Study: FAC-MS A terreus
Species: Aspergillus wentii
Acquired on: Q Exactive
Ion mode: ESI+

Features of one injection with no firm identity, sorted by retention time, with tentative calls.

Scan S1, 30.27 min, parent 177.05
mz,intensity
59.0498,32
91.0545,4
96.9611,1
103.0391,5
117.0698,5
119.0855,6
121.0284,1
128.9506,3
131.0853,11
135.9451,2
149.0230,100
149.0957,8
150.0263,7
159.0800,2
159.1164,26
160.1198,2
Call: Formula: undetermined. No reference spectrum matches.

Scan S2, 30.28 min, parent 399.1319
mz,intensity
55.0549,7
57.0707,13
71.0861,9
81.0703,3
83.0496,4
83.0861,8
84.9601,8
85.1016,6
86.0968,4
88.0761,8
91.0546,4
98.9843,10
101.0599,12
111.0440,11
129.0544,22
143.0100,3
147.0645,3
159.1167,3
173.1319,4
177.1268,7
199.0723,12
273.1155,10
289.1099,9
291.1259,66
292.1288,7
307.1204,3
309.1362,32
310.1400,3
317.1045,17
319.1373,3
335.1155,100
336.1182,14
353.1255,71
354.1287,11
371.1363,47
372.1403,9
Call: Low-mass fragments fit 129.0544 C6H9O3+, 111.0440 C6H7O2+, 101.0599 C5H9O2+. Formula: undetermined. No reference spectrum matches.

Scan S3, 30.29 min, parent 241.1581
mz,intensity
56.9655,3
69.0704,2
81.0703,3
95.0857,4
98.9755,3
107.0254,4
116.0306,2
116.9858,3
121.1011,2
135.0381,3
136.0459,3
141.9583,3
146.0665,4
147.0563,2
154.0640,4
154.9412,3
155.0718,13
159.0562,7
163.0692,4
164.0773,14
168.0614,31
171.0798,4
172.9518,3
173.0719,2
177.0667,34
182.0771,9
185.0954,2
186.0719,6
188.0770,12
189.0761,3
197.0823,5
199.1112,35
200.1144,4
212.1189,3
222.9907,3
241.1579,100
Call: Low-mass fragments fit 171.0798 C12H11O+, 95.0857 C7H11+. Formula: undetermined. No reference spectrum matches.

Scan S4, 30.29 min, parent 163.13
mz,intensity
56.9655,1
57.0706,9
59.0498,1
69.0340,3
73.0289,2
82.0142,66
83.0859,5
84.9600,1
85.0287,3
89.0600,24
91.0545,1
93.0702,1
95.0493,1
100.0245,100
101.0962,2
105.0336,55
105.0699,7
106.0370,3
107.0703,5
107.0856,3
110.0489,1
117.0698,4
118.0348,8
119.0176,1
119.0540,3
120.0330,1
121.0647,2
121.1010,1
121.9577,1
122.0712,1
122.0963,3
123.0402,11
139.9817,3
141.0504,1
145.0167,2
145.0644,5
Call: Low-mass fragments fit 89.0600 C4H9O2+. Formula: undetermined. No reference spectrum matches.

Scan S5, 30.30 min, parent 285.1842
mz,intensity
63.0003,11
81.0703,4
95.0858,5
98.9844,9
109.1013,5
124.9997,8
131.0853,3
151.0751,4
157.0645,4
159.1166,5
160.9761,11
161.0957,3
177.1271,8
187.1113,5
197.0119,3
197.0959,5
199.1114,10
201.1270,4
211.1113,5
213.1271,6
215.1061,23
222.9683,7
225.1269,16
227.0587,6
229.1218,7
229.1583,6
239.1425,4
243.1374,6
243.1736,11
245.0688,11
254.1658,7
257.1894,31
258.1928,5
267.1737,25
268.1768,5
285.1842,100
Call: Low-mass fragments fit 159.1166 C12H15+, 151.0751 C9H11O2+, 131.0853 C10H11+, 109.1013 C8H13+, 95.0858 C7H11+. Formula: undetermined. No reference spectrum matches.

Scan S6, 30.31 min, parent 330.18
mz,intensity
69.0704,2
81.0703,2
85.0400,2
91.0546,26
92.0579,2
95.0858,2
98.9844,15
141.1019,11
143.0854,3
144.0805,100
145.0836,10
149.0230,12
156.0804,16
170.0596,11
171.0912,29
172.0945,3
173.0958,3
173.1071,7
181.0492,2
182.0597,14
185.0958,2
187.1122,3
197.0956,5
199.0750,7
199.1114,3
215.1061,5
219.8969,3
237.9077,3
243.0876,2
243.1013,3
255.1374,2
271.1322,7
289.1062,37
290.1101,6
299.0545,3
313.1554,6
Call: Low-mass fragments fit 173.1071 C11H13N2+, 171.0912 C11H11N2+, 156.0804 C11H10N+, 144.0805 C10H10N+, 141.1019 C7H13N2O+, 91.0546 C7H7+. Formula: undetermined. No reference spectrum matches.

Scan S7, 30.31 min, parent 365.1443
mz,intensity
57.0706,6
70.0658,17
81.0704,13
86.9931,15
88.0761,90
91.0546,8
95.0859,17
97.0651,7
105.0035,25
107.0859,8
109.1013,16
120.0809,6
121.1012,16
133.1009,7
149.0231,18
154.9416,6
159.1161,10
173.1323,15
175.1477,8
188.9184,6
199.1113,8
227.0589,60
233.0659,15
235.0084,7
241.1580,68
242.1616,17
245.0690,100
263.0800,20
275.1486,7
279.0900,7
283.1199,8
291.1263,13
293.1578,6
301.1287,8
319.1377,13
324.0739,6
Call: Low-mass fragments fit 133.1009 C10H13+, 120.0809 C8H10N+, 109.1013 C8H13+, 97.0651 C6H9O+, 95.0859 C7H11+. Formula: undetermined. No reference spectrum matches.

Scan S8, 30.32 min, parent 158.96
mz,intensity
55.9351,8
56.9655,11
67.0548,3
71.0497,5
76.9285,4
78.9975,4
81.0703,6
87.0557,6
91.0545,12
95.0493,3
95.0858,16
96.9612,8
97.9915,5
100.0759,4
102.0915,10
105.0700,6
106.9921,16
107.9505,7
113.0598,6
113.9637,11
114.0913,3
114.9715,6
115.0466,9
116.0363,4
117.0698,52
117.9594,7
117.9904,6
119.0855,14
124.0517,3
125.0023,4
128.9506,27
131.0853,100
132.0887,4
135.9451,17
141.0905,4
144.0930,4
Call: Formula: undetermined. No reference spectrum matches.

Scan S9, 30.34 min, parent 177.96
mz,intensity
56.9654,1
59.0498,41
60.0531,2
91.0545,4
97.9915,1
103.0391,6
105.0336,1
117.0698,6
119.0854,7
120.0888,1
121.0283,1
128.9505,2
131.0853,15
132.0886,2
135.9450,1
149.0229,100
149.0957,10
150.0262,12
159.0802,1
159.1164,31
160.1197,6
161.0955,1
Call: Formula: undetermined. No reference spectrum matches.

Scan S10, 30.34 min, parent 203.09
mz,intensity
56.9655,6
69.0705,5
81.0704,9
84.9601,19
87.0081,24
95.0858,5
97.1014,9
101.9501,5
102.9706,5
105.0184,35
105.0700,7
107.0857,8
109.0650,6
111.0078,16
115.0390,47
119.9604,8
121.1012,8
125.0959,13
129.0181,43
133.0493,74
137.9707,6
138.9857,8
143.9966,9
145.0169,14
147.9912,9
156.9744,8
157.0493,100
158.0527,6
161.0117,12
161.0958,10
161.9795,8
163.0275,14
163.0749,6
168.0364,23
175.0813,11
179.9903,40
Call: Low-mass fragments fit 157.0493 C7H9O4+, 133.0493 C5H9O4+, 129.0181 C5H5O4+, 125.0959 C8H13O+, 115.0390 C5H7O3+, 109.0650 C7H9O+, 105.0700 C8H9+, 105.0184 C3H5O4+, 97.1014 C7H13+, 95.0858 C7H11+. Formula: undetermined. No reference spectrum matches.

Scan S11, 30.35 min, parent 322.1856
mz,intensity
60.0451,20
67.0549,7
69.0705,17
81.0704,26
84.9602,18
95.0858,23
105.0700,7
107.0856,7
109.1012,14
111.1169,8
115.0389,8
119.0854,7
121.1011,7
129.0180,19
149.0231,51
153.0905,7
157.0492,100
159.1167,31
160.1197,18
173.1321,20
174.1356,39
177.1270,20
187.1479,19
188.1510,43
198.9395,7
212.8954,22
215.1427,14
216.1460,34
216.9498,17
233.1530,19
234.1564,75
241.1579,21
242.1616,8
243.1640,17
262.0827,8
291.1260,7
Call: Low-mass fragments fit 119.0854 C9H11+, 115.0389 C5H7O3+, 111.1169 C8H15+, 109.1012 C8H13+, 107.0856 C8H11+, 105.0700 C8H9+, 95.0858 C7H11+. Formula: undetermined. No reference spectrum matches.

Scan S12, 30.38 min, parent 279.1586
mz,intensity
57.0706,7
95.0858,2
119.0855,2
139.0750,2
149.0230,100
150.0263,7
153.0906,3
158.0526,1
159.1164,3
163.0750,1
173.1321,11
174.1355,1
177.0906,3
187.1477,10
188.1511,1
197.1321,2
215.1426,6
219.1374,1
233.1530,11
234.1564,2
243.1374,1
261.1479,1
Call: Low-mass fragments fit 173.1321 C13H17+. Formula: undetermined. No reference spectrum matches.

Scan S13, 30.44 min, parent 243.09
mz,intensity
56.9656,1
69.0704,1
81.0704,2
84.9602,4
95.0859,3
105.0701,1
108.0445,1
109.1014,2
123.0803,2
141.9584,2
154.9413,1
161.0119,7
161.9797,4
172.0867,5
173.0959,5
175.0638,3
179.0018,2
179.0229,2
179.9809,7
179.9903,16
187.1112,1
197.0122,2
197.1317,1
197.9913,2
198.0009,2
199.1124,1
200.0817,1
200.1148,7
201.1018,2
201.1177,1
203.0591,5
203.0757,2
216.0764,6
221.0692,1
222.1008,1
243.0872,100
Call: Low-mass fragments fit 123.0803 C8H11O+, 109.1014 C8H13+, 108.0445 C6H6NO+, 105.0701 C8H9+. Formula: undetermined. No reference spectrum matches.

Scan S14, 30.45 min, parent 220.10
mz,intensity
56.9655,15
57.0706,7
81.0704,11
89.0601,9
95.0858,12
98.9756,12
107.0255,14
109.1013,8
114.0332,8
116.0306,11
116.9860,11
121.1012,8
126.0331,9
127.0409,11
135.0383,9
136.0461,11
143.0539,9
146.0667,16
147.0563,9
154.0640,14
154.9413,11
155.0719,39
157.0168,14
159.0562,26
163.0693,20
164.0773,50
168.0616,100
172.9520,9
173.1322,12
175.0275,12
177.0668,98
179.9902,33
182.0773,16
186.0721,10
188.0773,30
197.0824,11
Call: Low-mass fragments fit 173.1322 C13H17+, 109.1013 C8H13+, 95.0858 C7H11+. Formula: undetermined. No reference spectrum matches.

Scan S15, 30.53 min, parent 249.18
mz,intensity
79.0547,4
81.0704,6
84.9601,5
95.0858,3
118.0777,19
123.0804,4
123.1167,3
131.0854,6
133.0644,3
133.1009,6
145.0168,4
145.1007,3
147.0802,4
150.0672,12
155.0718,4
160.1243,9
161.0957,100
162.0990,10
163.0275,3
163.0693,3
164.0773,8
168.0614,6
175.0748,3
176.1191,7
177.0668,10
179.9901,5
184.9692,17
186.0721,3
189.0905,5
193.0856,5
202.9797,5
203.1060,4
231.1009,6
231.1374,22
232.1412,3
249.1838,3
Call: Formula: undetermined. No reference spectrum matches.

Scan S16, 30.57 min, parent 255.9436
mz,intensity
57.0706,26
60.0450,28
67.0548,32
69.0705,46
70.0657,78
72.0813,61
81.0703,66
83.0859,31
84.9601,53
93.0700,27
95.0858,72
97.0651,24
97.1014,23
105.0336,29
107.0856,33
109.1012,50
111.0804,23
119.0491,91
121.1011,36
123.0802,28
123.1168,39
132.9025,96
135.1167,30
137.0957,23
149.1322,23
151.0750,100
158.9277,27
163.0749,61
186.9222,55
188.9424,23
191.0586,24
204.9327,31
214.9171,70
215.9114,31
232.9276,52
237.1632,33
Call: Formula: undetermined. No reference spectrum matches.
